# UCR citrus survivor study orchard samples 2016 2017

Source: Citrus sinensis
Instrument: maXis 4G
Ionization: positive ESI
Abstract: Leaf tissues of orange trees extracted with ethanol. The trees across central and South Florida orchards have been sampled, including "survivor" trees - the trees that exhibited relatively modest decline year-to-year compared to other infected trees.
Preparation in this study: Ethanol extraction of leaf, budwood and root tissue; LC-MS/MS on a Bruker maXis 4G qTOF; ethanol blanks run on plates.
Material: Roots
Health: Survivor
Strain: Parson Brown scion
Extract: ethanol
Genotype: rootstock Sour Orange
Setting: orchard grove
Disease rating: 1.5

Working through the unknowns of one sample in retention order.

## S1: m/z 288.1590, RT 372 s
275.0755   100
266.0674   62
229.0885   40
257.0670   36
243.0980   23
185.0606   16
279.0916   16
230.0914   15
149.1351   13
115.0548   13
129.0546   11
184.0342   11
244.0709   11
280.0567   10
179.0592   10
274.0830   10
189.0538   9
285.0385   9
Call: Ion formula C17H22NO3+; adduct and structure open. Some main peaks are unassigned, so the spectrum may be mixed.

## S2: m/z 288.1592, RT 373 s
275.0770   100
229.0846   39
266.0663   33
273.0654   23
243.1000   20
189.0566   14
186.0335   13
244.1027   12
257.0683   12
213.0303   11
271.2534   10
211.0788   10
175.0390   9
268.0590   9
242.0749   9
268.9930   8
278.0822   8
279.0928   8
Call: Ion formula C17H22NO3+; adduct and structure open. Some main peaks are unassigned, so the spectrum may be mixed.

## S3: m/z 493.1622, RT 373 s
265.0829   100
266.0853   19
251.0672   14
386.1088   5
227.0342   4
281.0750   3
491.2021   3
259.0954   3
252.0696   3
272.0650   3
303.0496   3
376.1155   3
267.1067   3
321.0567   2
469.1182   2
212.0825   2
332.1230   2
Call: C29H26NaO6+; most likely C29H26O6 as [M+Na]+. No structure assigned.
Assigned peaks: 251.0672: C14H12NaO3+ | 265.0829: C15H14NaO3+

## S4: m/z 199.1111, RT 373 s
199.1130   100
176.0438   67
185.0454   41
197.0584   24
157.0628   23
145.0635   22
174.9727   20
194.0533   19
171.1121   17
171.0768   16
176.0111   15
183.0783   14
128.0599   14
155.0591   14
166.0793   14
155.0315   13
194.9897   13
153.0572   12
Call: Unassigned.

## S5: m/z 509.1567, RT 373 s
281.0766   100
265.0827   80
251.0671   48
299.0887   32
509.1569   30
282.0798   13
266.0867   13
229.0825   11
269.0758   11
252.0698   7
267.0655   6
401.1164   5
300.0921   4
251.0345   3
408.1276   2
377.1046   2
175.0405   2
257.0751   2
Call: C29H26NaO7+; most likely C29H26O7 as [M+Na]+. No structure assigned. Likely class: Coumarins and derivatives.
Assigned peaks: 229.0825: C12H14NaO3+ | 251.0671: C14H12NaO3+ | 265.0827: C15H14NaO3+ | 267.0655: C16H11O4+ | 299.0887: C15H16NaO5+ | 401.1164: C28H17O3+ | 509.1569: precursor

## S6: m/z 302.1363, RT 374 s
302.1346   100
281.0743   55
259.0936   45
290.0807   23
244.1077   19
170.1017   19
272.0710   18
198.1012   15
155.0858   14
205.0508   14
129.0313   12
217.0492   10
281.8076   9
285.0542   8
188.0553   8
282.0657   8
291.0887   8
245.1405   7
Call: Best ion formula, uncertain: C15H21NNaO4+. Another ion of the same compound would help confirm this.

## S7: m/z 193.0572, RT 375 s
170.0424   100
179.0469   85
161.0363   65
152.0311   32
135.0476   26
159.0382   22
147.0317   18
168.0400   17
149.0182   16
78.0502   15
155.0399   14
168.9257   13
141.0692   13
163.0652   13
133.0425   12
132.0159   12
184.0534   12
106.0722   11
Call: No annotation.

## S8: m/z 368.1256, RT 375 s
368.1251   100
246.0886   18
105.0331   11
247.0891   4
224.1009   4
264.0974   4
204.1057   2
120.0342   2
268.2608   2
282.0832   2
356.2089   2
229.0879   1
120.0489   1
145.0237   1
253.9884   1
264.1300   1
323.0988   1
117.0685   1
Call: C22H19NNaO3+; most likely C22H19NO3 as [M+Na]+. No structure assigned. Another ion of the same compound would help confirm this.
Assigned peaks: 105.0331: C7H5O+ | 246.0886: C15H13NNaO+ | 368.1251: precursor

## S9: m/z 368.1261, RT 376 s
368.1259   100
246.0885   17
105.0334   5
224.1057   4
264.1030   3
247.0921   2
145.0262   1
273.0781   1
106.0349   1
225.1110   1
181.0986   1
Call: C22H19NNaO3+; most likely C22H19NO3 as [M+Na]+. No structure assigned. Another ion of the same compound would help confirm this.
Assigned peaks: 105.0334: C7H5O+ | 145.0262: C7H6NaO2+ | 246.0885: C15H13NNaO+ | 368.1259: precursor

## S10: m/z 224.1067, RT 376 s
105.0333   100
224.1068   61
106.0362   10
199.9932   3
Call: Ion formula C15H14NO+; adduct and structure open. This scan alone may not settle the call.
Assigned peaks: 105.0333: C7H5O+ | 224.1068: precursor

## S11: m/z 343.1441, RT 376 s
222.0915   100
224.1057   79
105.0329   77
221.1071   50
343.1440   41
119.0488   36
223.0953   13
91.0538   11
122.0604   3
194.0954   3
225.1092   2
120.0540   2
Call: Ranked ion formulas (unconfirmed): C22H19N2O2+ 0.41. Small ions: 91.0538 C7H7+.

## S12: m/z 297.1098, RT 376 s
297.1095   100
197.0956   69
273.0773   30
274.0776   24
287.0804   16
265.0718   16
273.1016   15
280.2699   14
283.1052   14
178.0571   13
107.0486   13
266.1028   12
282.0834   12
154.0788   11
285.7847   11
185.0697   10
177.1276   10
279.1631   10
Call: Best ion formula, uncertain: C16H18NaO4+. This scan alone may not settle the call.

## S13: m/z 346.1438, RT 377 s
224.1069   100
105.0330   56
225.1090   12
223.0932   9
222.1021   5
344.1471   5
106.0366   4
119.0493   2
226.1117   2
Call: C22H20NO3+; most likely C22H19NO3 as [M+H]+. No structure assigned.
Structure candidates for C22H19NO3 [M+H]+, most likely first: (2-benzamido-1-phenylethyl) benzoate, O=C(NCC(OC(=O)c1ccccc1)c1ccccc1)c1ccccc1 (30%) | none of these (70%)
Assigned peaks: 105.0330: C7H5O+ | 224.1069: C15H14NO+

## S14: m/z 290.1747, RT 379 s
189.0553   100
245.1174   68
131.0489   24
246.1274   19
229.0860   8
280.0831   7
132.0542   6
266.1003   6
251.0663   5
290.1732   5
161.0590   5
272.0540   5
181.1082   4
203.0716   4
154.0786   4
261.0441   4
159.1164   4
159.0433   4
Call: Ion formula C17H24NO3+; adduct and structure open. This scan alone may not settle the call.
Assigned peaks: 131.0489: C9H7O+ | 161.0590: C10H9O2+ | 189.0553: C11H9O3+ | 245.1174: C15H17O3+ loss of C2H7N | 290.1732: precursor

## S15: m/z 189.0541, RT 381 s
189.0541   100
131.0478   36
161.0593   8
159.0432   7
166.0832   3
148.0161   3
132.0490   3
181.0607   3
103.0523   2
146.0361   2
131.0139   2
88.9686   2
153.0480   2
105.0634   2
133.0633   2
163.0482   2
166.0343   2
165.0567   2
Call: Ion formula C11H9O3+; adduct and structure open. This scan alone may not settle the call.

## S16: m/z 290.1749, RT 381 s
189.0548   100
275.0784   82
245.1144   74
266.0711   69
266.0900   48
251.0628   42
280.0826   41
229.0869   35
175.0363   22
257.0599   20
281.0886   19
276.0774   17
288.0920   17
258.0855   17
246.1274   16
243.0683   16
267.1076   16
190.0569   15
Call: Best ion formula, uncertain: C17H24NO3+. Some main peaks are unassigned, so the spectrum may be mixed.

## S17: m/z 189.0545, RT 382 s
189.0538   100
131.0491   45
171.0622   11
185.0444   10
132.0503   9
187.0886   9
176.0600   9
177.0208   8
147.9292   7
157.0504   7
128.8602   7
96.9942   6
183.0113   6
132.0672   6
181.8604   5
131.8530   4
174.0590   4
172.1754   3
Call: C11H9O3+; most likely C11H8O3 as [M+H]+. No structure assigned.

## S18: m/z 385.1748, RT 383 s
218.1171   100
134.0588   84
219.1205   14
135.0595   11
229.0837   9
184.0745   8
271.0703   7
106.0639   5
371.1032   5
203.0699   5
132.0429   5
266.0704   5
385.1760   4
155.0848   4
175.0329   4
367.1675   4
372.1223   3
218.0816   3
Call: Best ion formula, uncertain: C21H25N2O5+. This scan alone may not settle the call.

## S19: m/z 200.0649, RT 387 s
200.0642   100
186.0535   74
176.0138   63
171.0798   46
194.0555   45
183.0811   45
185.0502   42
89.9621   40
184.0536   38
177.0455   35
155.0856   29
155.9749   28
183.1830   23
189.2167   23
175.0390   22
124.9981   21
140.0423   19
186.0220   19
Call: Small ions: 155.0856 C12H11+.

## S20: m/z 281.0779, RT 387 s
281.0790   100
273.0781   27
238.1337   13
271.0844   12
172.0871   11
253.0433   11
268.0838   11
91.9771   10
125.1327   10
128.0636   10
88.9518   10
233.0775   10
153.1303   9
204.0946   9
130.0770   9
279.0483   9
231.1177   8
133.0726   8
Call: Best ion formula, uncertain: C15H14NaO4+. Another ion of the same compound would help confirm this.

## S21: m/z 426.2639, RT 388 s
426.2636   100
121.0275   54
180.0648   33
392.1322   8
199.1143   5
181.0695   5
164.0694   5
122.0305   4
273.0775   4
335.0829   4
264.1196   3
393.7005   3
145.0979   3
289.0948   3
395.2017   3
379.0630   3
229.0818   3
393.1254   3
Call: Best ion formula, uncertain: C26H36NO4+.
Assigned peaks: 121.0275: C7H5O2+ | 164.0694: C9H10NO2+ | 180.0648: C9H10NO3+ | 426.2636: precursor

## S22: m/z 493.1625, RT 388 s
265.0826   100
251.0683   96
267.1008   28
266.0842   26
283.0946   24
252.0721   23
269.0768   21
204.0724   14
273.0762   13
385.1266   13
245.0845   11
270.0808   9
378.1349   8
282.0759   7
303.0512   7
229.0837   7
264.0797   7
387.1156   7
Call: C29H26NaO6+; most likely C29H26O6 as [M+Na]+. No structure assigned. This scan alone may not settle the call.
Assigned peaks: 229.0837: C12H14NaO3+ | 251.0683: C14H12NaO3+ | 265.0826: C15H14NaO3+ | 267.1008: C17H15O3+ | 273.0762: C15H13O5+ | 283.0946: C15H16NaO4+

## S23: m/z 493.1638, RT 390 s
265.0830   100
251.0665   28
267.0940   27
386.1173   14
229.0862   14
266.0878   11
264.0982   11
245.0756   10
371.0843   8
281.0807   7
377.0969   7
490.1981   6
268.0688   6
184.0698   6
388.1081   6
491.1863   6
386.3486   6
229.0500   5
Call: C29H26NaO6+; most likely C29H26O6 as [M+Na]+. No structure assigned. This scan alone may not settle the call.
Assigned peaks: 229.0500: C13H9O4+ | 229.0862: C14H13O3+ | 251.0665: C14H12NaO3+ | 264.0982: C14H16O5+• | 265.0830: C15H14NaO3+ | 281.0807: C17H13O4+

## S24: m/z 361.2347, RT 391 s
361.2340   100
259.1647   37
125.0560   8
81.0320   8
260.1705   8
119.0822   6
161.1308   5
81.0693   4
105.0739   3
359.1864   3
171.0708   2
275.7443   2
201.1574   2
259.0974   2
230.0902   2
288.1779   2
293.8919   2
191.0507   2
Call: Best ion formula, uncertain: C20H34NaO4+.

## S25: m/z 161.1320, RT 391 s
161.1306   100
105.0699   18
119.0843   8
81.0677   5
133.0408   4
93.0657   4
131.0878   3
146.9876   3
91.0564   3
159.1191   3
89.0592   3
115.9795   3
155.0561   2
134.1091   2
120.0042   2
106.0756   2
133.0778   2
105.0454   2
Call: Losses from the precursor: C3H6 to 119.0843, C4H8 to 105.0699. Small ions: 105.0699 C8H9+.
